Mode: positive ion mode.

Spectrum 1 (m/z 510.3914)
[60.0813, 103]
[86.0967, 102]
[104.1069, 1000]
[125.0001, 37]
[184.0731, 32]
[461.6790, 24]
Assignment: C26H57NO6P+; most likely C26H56NO6P as [M+H]+. No structure assigned. Likely class: Glycerophospholipids. It comes off at 4.9 min.
Assigned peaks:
  60.0813 C3H10N+
  86.0967 C5H12N+
  104.1069 C5H14NO+

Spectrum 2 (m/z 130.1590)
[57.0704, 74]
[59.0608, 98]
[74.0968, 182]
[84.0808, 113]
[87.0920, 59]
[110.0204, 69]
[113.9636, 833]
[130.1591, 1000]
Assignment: Composition C8H20N+; not identified further. It comes off at 7.9 min.

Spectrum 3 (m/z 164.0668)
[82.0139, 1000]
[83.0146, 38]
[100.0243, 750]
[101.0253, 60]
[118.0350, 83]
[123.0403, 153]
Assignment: Probably not a sample metabolite as such: magnesium adduct ion, MgC6H10N3O+. It comes off at 3.5 min.

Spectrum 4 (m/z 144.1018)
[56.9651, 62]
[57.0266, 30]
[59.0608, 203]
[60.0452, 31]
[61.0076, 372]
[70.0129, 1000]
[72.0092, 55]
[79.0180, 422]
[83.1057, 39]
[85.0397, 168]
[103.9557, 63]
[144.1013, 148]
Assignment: Small ions: 85.0397 C3H5N2O+. It comes off at 4.8 min.

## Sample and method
Source given for the study: environmental samples
Instrument: Q Exactive
Preparation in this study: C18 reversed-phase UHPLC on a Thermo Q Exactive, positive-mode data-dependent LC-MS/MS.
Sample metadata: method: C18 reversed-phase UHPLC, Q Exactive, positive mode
Title: EMP 500 Metabolomics
Accession: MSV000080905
